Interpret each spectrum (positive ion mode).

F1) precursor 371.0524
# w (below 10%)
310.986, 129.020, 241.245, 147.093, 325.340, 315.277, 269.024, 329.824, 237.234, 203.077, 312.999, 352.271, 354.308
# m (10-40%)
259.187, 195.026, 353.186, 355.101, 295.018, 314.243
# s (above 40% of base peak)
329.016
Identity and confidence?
Likely metal adduct ion. A better scan would help confirm this. Confidence 0.76. Retention 36.9 min.

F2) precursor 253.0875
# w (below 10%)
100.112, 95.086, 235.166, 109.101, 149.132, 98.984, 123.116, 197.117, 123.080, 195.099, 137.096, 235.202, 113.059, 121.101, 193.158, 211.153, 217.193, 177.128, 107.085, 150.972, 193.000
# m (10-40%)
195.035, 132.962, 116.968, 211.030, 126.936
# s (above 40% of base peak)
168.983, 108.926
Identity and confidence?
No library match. Formula: undetermined. Small ions: 149.132 C11H17+, 123.116 C9H15+, 123.080 C8H11O+, 109.101 C8H13+, 95.086 C7H11+. Retention 38.1 min.

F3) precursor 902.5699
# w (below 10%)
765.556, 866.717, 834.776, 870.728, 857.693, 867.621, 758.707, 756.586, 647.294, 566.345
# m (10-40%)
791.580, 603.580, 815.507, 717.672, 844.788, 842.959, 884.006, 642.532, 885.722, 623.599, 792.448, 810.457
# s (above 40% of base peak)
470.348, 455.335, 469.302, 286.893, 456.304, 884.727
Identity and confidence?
Best ion formula, uncertain: C47H85NO13P+. Confidence 0.59. Retention 38.2 min.
Peak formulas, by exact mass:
m/z 815.507 C46H74NO9P+•
m/z 756.586 C43H83NO7P+
m/z 623.599 C43H77NO+•
m/z 603.580 C37H80O3P+
m/z 566.345 C27H53NO9P+
m/z 469.302 C25H43NO7+•
m/z 455.335 C26H47O6+

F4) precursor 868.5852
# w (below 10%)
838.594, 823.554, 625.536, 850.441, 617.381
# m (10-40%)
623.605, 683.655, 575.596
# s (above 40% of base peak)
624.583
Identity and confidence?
Tentatively the lipid PS 41:6 (C47H80NO10P, [M+NH4]+). What was isolated is the M+1 isotope of that ion. Confidence 0.60. Retention 38.4 min.

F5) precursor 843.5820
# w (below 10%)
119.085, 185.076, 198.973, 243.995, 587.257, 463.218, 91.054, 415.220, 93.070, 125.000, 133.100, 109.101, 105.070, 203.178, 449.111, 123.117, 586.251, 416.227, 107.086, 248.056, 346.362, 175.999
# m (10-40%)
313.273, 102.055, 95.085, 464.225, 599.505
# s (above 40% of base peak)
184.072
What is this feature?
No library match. Formula: undetermined. Small ions: 133.100 C10H13+, 119.085 C9H11+, 109.101 C8H13+, 105.070 C8H9+, 102.055 C4H8NO2+, 95.085 C7H11+, 93.070 C7H9+, 91.054 C7H7+. Retention 39.2 min.

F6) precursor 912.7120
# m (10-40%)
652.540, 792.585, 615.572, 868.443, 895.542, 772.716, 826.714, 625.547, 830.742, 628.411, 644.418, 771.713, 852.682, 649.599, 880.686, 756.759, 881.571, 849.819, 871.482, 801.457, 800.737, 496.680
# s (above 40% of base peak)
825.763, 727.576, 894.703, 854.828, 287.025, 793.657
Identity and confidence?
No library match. Formula: undetermined. Mass differences fit H2O to 894.703, CH4O to 880.686, C3H2O3 to 826.714. Retention 40.1 min.

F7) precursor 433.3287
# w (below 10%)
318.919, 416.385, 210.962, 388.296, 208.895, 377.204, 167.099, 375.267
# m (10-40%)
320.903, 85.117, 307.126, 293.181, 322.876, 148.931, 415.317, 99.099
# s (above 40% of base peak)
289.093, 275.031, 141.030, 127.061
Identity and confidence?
Best ion formula, uncertain: C27H45O4+. Some main peaks are unassigned, so the spectrum may be mixed. Retention 41.0 min.

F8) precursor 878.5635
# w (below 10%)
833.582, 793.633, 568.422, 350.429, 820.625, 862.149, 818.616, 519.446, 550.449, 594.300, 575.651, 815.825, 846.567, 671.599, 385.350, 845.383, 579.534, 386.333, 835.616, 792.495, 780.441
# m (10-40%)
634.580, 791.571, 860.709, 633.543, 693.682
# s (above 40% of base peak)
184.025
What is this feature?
Best ion formula, uncertain: C52H81NO8P+. Retention 41.6 min.

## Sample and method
Species: Mus musculus
Mass spectrometer: LTQ Orbitrap Velos Pro
This injection: method: lipidomics LC-MS/MS positive mode, LTQ Orbitrap Velos Pro; time: 1 days; material: lung
Data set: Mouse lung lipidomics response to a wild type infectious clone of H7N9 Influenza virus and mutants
